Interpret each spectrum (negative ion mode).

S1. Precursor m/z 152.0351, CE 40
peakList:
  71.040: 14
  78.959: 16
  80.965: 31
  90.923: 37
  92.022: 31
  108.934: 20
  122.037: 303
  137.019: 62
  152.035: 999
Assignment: Likely formula C7H7NO3 ([M-H]-, ion C7H6NO3-). Eluted at 7.5 min.

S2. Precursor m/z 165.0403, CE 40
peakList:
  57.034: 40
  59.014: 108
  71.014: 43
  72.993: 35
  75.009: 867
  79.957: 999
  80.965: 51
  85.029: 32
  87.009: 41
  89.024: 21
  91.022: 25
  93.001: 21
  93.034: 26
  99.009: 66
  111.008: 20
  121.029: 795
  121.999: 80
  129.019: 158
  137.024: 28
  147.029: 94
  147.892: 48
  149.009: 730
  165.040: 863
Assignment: The ion is C5H9O6-. Likely class: Organooxygen compounds. Eluted at 7.5 min.
Annotated peaks: m/z 59.014 C2H3O2- (loss of C3H6O4) | m/z 71.014 C3H3O2- (loss of C2H6O4) | m/z 75.009 C2H3O3- (loss of C3H6O3) | m/z 87.009 C3H3O3- (loss of C2H6O3) | m/z 99.009 C4H3O3- (loss of CH6O3) | m/z 129.019 C5H5O4- (loss of 2 H2O) | m/z 147.029 C5H7O5- (loss of H2O) | m/z 149.009 C4H5O6- (loss of CH4) | m/z 165.040 C5H9O6- (precursor)

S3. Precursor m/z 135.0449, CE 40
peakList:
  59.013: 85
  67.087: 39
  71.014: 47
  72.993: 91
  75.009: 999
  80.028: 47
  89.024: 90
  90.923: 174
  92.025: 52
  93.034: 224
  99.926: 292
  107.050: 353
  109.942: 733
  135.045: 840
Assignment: Likely formula C8H8O2 ([M-H]-, ion C8H7O2-). The spectrum may be mixed. Eluted at 7.5 min.

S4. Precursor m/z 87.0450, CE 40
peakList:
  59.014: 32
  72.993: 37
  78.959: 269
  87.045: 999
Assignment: Likely formula C4H8O2 ([M-H]-, ion C4H7O2-). Eluted at 7.5 min.

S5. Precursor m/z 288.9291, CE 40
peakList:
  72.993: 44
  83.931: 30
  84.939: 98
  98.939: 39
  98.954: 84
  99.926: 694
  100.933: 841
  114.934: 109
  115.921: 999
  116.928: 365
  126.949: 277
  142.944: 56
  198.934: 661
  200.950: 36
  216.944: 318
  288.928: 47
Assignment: Reads as inorganic or metal-containing ion. Eluted at 7.5 min.

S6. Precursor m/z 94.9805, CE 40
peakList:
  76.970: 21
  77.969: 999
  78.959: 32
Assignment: Best ion formula, uncertain: CH3O3S-. This spectrum alone may not be enough to confirm it. Some main peaks are unassigned, so the spectrum may be mixed. Eluted at 7.5 min.

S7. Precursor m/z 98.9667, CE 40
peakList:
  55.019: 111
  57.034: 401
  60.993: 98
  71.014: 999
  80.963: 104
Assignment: Formula: undetermined. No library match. The spectrum may be mixed. Eluted at 7.6 min.

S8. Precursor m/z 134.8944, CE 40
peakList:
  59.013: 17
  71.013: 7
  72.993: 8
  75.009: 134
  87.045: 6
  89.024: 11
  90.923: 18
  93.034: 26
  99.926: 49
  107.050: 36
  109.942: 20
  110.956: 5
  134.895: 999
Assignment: Formula: undetermined. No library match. Eluted at 7.5 min.

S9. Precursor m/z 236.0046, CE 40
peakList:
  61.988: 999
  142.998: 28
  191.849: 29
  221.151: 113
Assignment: Best ion formula, uncertain: C6H6NO9-. Eluted at 7.5 min.

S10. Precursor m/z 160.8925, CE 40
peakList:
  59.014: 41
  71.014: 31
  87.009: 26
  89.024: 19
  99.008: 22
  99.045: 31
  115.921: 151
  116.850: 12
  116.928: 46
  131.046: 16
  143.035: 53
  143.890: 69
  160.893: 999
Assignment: Formula: undetermined. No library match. Eluted at 7.5 min.

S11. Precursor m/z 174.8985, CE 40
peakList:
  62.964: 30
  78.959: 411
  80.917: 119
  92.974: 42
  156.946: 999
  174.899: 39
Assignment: Reads as inorganic or metal-containing ion. The spectrum may be mixed. Eluted at 7.5 min.

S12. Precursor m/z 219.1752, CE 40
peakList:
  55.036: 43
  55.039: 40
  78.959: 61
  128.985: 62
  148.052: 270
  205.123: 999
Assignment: Best ion formula, uncertain: C15H23O-. Some main peaks are unassigned, so the spectrum may be mixed. Eluted at 7.6 min.

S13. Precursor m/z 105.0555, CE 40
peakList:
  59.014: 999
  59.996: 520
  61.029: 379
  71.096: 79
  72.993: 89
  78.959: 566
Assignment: [M-H]- of C4H10O3; a weak lead is Diethylene glycol, OCCOCCO or something close to it. Likely class: Organooxygen compounds. Eluted at 7.5 min.
Annotated peaks: m/z 59.014 C2H3O2- (loss of C2H6O) | m/z 61.029 C2H5O2- (loss of C2H4O)
Possible structures for C4H10O3 [M-H]- (probability): Diethylene glycol, OCCOCCO: 50% | not listed: 50%

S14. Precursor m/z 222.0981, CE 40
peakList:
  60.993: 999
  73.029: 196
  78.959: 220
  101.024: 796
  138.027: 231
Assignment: Best ion formula, uncertain: C8H16NO6-. This scan alone may not settle the call. Eluted at 7.5 min.
Annotated peaks: m/z 60.993 CHO3- (loss of C7H15NO3) | m/z 73.029 C3H5O2- (loss of C5H11NO4) | m/z 101.024 C4H5O3- (loss of C4H11NO3)

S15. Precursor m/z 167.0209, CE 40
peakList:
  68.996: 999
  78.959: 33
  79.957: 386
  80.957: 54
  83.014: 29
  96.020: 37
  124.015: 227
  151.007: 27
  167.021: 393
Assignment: The ion is C5H3N4O3-. Some main peaks are unassigned, so the spectrum may be mixed. The spectrum may be mixed. Eluted at 7.5 min.

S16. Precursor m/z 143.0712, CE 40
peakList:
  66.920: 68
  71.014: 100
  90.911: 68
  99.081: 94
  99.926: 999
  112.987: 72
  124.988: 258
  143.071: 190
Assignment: Best ion formula, uncertain: C7H11O3-. The spectrum may be mixed. Eluted at 7.5 min.

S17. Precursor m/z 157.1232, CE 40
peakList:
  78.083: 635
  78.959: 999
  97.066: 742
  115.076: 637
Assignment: Likely formula C9H18O2 ([M-H]-, ion C9H17O2-). Some main peaks are unassigned, so the spectrum may be mixed. Eluted at 7.6 min.

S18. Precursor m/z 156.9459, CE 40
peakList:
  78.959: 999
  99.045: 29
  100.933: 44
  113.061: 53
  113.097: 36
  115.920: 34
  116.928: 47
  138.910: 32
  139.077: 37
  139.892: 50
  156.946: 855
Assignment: Reads as inorganic or metal-containing ion. The spectrum may be mixed. Eluted at 7.5 min.

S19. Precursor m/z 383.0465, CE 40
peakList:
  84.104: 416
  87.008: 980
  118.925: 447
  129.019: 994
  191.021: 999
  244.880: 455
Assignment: Best ion formula, uncertain: C12H15O14-. Eluted at 7.5 min.

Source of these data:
Instrument: Thermo Q Exactive HF-X Orbitrap
Preparation in this study: Tissue (10 mg) extracted in 80% methanol with heavy-labelled internal standards; HILIC ZIC-pHILIC pH 9; Q Exactive HF-X, positive/negative polarity switching, full MS; pooled QC injected regularly.
Sample: run type: pooled QC; method: data-dependent MS/MS, negative mode; chromatography: HILIC; SeQuant ZIC- pHILIC (150 x 2.1mm,5um); material: Brain
Title: Balancing brain metabolic states during sickness and recovery sleep
